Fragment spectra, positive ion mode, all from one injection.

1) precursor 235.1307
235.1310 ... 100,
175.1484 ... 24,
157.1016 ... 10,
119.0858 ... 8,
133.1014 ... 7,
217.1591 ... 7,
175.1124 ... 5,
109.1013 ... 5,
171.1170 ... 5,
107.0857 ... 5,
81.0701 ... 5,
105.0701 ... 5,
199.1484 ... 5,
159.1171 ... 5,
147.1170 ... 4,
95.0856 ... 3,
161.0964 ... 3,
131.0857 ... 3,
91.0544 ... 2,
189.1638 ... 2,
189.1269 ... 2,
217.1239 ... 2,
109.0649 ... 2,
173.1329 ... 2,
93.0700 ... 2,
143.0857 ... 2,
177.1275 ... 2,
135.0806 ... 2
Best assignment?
Tentative composition C12H20NaO3+. Retention 6.8 min.
Fragment ions: 235.1310 C12H20NaO3+ precursor; 177.1275 C12H17O+; 175.1124 C12H15O+; 161.0964 C11H13O+; 159.1171 C12H15+; 157.1016 C12H13+; 147.1170 C11H15+; 143.0857 C11H11+; 135.0806 C9H11O+; 133.1014 C10H13+; 131.0857 C10H11+; 119.0858 C9H11+; 109.1013 C8H13+; 109.0649 C7H9O+; 107.0857 C8H11+; 105.0701 C8H9+; 95.0856 C7H11+; 93.0700 C7H9+; 91.0544 C7H7+; 81.0701 C6H9+

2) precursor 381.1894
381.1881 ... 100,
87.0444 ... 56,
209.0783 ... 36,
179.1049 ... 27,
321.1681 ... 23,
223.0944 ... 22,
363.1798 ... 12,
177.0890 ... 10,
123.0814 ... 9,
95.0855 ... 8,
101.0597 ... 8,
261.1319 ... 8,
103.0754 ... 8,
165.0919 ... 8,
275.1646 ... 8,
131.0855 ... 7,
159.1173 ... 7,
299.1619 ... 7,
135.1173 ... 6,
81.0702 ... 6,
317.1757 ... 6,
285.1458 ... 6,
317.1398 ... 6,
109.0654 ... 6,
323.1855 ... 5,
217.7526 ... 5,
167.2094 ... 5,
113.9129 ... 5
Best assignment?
Neutral losses: H2O to 363.1798, C2H4O2 to 321.1681. Small ions: 159.1173 C12H15+, 135.1173 C10H15+, 131.0855 C10H11+, 109.0654 C7H9O+, 103.0754 C5H11O2+, 101.0597 C5H9O2+, 95.0855 C7H11+, 87.0444 C4H7O2+, 81.0702 C6H9+. Formula candidates: C18H30NaO7+ 0.28. Retention 6.8 min.

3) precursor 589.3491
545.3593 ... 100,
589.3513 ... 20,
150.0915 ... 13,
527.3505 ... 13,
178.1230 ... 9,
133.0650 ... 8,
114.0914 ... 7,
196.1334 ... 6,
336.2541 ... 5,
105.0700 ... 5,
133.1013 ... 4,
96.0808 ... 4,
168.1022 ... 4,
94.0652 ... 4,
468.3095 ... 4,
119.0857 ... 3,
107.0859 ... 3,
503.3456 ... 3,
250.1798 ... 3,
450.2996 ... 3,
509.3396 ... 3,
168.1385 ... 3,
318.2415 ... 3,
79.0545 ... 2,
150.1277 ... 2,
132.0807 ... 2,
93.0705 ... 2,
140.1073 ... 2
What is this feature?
Tentative composition C32H49N2O8+. Retention 6.9 min.
Fragment ions: 589.3513 C32H49N2O8+ precursor; 545.3593 C31H49N2O6+; 527.3505 C31H47N2O5+; 336.2541 C20H34NO3+; 196.1334 C11H18NO2+; 178.1230 C11H16NO+; 168.1022 C9H14NO2+; 150.0915 C9H12NO+; 133.1013 C10H13+; 133.0650 C9H9O+; 114.0914 C6H12NO+; 105.0700 C8H9+; 96.0808 C6H10N+

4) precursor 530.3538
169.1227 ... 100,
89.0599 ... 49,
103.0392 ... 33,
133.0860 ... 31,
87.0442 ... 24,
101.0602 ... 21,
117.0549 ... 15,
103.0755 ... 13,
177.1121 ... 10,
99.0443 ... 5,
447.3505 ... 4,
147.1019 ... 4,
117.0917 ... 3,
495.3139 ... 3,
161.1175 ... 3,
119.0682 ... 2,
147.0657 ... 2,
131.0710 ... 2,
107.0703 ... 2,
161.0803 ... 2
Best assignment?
Tentative composition C24H52NO11+. Retention 6.9 min.
Fragment ions: 177.1121 C8H17O4+; 169.1227 C10H17O2+; 133.0860 C6H13O3+; 117.0549 C5H9O3+; 103.0755 C5H11O2+; 103.0392 C4H7O3+; 101.0602 C5H9O2+; 99.0443 C5H7O2+; 89.0599 C4H9O2+; 87.0442 C4H7O2+

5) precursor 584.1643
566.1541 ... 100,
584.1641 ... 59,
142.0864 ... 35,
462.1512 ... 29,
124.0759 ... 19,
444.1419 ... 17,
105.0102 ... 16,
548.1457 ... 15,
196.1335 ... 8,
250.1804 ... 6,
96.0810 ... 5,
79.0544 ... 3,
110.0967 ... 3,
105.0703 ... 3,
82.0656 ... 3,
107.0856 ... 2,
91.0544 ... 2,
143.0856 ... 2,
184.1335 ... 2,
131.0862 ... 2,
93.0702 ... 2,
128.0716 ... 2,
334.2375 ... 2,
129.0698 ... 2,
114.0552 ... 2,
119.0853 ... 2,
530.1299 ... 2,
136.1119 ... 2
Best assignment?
Neutral losses: H2O to 566.1541. Small ions: 142.0864 C7H12NO2+, 124.0759 C7H10NO+, 96.0810 C6H10N+. Formula candidates: C27H32NNaO10P+ 0.13. Retention 6.9 min.

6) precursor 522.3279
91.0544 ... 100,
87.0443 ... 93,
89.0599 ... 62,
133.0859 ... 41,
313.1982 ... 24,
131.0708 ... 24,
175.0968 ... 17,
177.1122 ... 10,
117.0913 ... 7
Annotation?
[M+NH4]+ of C25H44O10, probably OCCOCCOCCOCCOCCOCCOCCOCCOCCOCc1ccccc1. Retention 6.9 min.
Ranked candidates for C25H44O10 [M+NH4]+: OCCOCCOCCOCCOCCOCCOCCOCCOCCOCc1ccccc1: 0.74; something else: 0.26
Fragment ions: 177.1122 C8H17O4+ (*CCOCCOCCOCCO); 175.0968 C8H15O4+; 133.0859 C6H13O3+ (*CCOCCOCCO); 131.0708 C6H11O3+; 117.0913 C6H13O2+; 91.0544 C7H7+ benzyl/tropylium; 89.0599 C4H9O2+ (*CCOCCO); 87.0443 C4H7O2+

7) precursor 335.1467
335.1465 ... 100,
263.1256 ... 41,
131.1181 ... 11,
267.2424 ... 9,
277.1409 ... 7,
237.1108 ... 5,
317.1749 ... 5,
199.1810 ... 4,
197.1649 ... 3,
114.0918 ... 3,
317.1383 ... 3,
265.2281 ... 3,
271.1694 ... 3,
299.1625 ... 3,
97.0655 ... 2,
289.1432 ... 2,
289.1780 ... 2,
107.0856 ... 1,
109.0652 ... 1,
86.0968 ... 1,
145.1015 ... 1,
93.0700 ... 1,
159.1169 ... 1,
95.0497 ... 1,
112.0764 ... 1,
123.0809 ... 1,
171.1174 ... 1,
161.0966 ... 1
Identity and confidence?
Ion C16H24NaO6+, likely [M+Na]+ of C16H24O6; structure open. Retention 6.9 min.
Fragment ions: 335.1465 C16H24NaO6+ precursor; 277.1409 C14H22NaO4+; 263.1256 C13H20NaO4+; 237.1108 C11H18NaO4+; 97.0655 C6H9O+

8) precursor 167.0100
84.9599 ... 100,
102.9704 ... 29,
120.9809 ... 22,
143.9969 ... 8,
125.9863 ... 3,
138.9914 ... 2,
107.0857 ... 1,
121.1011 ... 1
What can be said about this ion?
Likely calcium adduct ion: CaC3H8N2O2Na+. Retention 6.9 min.

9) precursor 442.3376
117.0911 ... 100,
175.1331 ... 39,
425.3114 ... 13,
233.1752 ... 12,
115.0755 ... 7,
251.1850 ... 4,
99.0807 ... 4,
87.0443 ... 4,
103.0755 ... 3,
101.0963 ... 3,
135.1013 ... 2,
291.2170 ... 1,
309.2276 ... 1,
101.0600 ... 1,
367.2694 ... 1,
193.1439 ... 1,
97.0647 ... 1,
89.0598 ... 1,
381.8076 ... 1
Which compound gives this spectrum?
[M+NH4]+ of C21H44O8, probably PPG (7), CC(O)COC(C)COC(C)COC(C)COC(C)COC(C)COC(C)CO. Likely class: Organooxygen compounds. Retention 7.0 min.
Ranked candidates for C21H44O8 [M+NH4]+: PPG (7), CC(O)COC(C)COC(C)COC(C)COC(C)COC(C)COC(C)CO: 0.76; CC(O)COCC(C)OCC(C)OCC(C)OCC(C)OCC(C)OCC(C)O: 0.04; something else: 0.20
Fragment ions: 425.3114 C21H45O8+; 251.1850 C12H27O5+; 233.1752 C12H25O4+; 175.1331 C9H19O3+; 117.0911 C6H13O2+; 115.0755 C6H11O2+; 99.0807 C6H11O+; 87.0443 C4H7O2+

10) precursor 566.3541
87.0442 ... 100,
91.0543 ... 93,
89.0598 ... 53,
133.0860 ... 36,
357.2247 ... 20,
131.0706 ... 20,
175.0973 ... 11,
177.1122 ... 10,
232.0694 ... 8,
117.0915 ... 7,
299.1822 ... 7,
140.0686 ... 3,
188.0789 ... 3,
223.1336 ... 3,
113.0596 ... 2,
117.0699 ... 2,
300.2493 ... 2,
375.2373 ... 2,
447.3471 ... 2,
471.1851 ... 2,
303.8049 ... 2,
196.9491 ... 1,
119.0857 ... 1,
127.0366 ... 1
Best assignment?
[M+NH4]+ of C27H48O11, probably OCCOCCOCCOCCOCCOCCOCCOCCOCCOCCOCc1ccccc1. Likely class: Benzene and substituted derivatives. Retention 7.0 min.
Ranked candidates for C27H48O11 [M+NH4]+: OCCOCCOCCOCCOCCOCCOCCOCCOCCOCCOCc1ccccc1: 0.73; something else: 0.27
Fragment ions: 177.1122 C8H17O4+ (*CCOCCOCCOCCO); 175.0973 C8H15O4+; 133.0860 C6H13O3+ (*CCOCCOCCO); 131.0706 C6H11O3+; 117.0915 C6H13O2+; 91.0543 C7H7+ benzyl/tropylium; 89.0598 C4H9O2+ (*CCOCCO); 87.0442 C4H7O2+

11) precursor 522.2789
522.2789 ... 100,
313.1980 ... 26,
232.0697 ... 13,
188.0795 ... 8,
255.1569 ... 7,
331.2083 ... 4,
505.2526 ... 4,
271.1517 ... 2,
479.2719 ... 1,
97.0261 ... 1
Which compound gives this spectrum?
Neutral losses: NH3 to 505.2526. Formula candidates: C24H41N3NaO8+ 0.84. Top candidate: [M+Na]+ of C24H41N3O8. Under C24H41N3NaO8+: assigned ions: 505.2526 C24H38N2NaO8+, 271.1517 C12H24NaO5+, 255.1569 C12H24NaO4+, 232.0697 C9H11N3NaO3+, 188.0795 C8H11N3NaO+. Retention 7.0 min.

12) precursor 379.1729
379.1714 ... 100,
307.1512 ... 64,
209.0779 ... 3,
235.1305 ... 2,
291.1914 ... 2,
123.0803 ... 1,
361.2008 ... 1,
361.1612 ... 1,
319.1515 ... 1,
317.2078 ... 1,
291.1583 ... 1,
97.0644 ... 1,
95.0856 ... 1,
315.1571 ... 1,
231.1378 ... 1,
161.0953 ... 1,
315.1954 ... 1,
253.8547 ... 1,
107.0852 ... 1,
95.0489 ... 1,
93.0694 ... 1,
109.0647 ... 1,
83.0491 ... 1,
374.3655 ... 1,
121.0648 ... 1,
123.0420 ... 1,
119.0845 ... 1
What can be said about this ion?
Ion C18H28NaO7+, likely [M+Na]+ of C18H28O7; structure open. Retention 7.0 min.
Fragment ions: 379.1714 C18H28NaO7+ precursor; 307.1512 C15H24NaO5+; 209.0779 C9H14NaO4+

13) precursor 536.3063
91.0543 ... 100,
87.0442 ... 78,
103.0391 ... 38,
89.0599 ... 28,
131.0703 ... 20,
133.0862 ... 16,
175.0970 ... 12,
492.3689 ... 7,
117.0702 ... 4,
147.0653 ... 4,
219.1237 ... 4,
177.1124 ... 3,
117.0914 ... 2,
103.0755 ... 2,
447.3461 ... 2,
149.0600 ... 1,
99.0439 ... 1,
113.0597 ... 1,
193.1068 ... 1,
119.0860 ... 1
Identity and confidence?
Ion C25H46NO11+, likely [M+NH4]+ of C25H42O11; structure open. Retention 7.1 min.
Ranked candidates for C25H42O11 [M+NH4]+: O=C(COCCOCCOCCOCCOCCOCCOCCOCCO)OCc1ccccc1 (in silico): 0.19; O=C(O)COCCOCCOCCOCCOCCOCCOCCOCCOCc1ccccc1: 0.04; something else: 0.77
Fragment ions: 175.0970 C8H15O4+; 133.0862 C6H13O3+; 131.0703 C6H11O3+; 117.0702 C9H9+; 103.0391 C4H7O3+; 91.0543 C7H7+; 89.0599 C4H9O2+; 87.0442 C4H7O2+

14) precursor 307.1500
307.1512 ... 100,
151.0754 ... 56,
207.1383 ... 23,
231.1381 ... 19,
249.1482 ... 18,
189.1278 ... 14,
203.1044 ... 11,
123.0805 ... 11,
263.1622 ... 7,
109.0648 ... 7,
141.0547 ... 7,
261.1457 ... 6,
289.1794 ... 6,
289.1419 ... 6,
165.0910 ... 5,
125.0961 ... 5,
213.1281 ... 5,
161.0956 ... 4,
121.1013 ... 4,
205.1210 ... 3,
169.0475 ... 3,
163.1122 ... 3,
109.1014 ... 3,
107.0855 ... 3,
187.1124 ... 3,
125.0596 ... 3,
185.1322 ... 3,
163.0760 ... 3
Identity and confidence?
Tentative composition C15H24NaO5+. Retention 7.1 min.
Fragment ions: 307.1512 C15H24NaO5+ precursor; 289.1419 C15H22NaO4+; 263.1622 C14H24NaO3+; 261.1457 C14H22NaO3+; 249.1482 C15H21O3+; 231.1381 C15H19O2+; 213.1281 C15H17O+; 207.1383 C13H19O2+; 205.1210 C11H18NaO2+; 203.1044 C11H16NaO2+; 189.1278 C13H17O+; 187.1124 C13H15O+; 185.1322 C14H17+; 169.0475 C6H10NaO4+; 165.0910 C10H13O2+; 163.1122 C11H15O+; 163.0760 C10H11O2+; 161.0956 C11H13O+; 151.0754 C9H11O2+; 141.0547 C7H9O3+; 125.0961 C8H13O+; 125.0596 C7H9O2+; 123.0805 C8H11O+; 121.1013 C9H13+; 109.1014 C8H13+; 109.0648 C7H9O+; 107.0855 C8H11+

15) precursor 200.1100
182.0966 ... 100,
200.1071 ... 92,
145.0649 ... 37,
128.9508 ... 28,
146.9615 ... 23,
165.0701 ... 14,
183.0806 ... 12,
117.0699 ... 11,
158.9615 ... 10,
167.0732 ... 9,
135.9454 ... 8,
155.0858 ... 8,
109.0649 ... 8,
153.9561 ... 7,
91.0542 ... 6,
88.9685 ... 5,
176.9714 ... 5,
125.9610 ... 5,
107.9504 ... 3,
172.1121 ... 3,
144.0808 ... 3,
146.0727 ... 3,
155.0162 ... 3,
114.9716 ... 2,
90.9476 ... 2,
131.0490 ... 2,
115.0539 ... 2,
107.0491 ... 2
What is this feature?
Ion C13H14NO+, likely [M+H]+ of C13H13NO; structure open. Retention 7.1 min.
Fragment ions: 200.1071 C13H14NO+ precursor; 183.0806 C13H11O+; 182.0966 C13H12N+; 165.0701 C13H9+; 155.0858 C12H11+; 145.0649 C10H9O+; 117.0699 C9H9+; 109.0649 C7H9O+; 91.0542 C7H7+

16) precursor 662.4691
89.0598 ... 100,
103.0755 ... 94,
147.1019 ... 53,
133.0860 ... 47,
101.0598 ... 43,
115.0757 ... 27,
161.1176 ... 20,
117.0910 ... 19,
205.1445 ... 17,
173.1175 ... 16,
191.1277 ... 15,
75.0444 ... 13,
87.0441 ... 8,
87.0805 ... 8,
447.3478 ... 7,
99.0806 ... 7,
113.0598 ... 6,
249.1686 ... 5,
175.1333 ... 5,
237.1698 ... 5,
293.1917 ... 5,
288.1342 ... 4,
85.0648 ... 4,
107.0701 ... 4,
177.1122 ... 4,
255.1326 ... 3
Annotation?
Ion C31H68NO13+, likely [M+NH4]+ of C31H64O13; structure open. Retention 7.2 min.
Fragment ions: 237.1698 C11H25O5+; 205.1445 C10H21O4+; 191.1277 C9H19O4+; 175.1333 C9H19O3+; 173.1175 C9H17O3+; 161.1176 C8H17O3+; 147.1019 C7H15O3+; 133.0860 C6H13O3+; 117.0910 C6H13O2+; 115.0757 C6H11O2+; 113.0598 C6H9O2+; 103.0755 C5H11O2+; 101.0598 C5H9O2+; 99.0806 C6H11O+; 89.0598 C4H9O2+; 87.0805 C5H11O+; 87.0441 C4H7O2+; 75.0444 C3H7O2+

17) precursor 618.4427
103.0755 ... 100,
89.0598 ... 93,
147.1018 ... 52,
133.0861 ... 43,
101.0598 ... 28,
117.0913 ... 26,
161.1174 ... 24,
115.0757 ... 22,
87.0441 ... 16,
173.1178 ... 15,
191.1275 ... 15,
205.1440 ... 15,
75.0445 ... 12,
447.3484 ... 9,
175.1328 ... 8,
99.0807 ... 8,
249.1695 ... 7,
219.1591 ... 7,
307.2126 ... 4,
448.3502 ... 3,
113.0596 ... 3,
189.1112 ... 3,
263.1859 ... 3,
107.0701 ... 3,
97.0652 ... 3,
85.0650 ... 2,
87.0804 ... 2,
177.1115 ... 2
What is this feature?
Ion C29H64NO12+, likely [M+NH4]+ of C29H60O12; structure open. Likely class: Organooxygen compounds. Retention 7.2 min.
Fragment ions: 249.1695 C12H25O5+; 219.1591 C11H23O4+; 205.1440 C10H21O4+; 191.1275 C9H19O4+; 175.1328 C9H19O3+; 173.1178 C9H17O3+; 161.1174 C8H17O3+; 147.1018 C7H15O3+; 133.0861 C6H13O3+; 117.0913 C6H13O2+; 115.0757 C6H11O2+; 103.0755 C5H11O2+; 101.0598 C5H9O2+; 99.0807 C6H11O+; 89.0598 C4H9O2+; 87.0441 C4H7O2+; 75.0445 C3H7O2+

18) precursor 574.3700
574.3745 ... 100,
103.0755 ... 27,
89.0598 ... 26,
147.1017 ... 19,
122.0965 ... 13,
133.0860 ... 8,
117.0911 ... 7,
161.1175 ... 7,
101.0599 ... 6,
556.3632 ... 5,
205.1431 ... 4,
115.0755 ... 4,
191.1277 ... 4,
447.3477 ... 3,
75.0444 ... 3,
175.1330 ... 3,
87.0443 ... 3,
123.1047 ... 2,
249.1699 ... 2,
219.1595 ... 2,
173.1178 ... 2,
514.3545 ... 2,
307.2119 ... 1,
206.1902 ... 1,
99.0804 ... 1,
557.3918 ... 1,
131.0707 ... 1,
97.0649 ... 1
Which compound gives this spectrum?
Small ions: 173.1178 C9H17O3+, 161.1175 C8H17O3+, 147.1017 C7H15O3+, 133.0860 C6H13O3+, 122.0965 C8H12N+, 117.0911 C6H13O2+, 115.0755 C6H11O2+, 103.0755 C5H11O2+, 101.0599 C5H9O2+, 89.0598 C4H9O2+, 87.0443 C4H7O2+, 75.0444 C3H7O2+. Formula candidates: C28H52N3O9+ 0.34; C26H57NO10P+ 0.20. Retention 7.2 min.

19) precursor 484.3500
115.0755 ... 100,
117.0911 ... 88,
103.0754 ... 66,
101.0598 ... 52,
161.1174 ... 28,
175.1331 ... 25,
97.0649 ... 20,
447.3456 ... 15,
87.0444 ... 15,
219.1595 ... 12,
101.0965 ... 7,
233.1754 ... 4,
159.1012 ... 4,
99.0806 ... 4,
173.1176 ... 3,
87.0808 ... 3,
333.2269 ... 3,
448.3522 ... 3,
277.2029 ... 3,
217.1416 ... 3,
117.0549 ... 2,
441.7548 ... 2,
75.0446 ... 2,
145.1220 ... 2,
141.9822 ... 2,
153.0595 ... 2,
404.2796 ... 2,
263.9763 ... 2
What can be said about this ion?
Ion C23H50NO9+, likely [M+NH4]+ of C23H46O9; structure open. Retention 7.3 min.
Fragment ions: 233.1754 C12H25O4+; 219.1595 C11H23O4+; 175.1331 C9H19O3+; 161.1174 C8H17O3+; 117.0911 C6H13O2+; 115.0755 C6H11O2+; 103.0754 C5H11O2+; 101.0965 C6H13O+; 101.0598 C5H9O2+; 97.0649 C6H9O+; 87.0444 C4H7O2+

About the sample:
Species: Pseudo-nitzschia subpacifica
Acquired on: Q-Exactive
Extract: filtered (DOM)
Material: culture dissolved organic matter
Study: Pseudonitzschia Metabolomes
MassIVE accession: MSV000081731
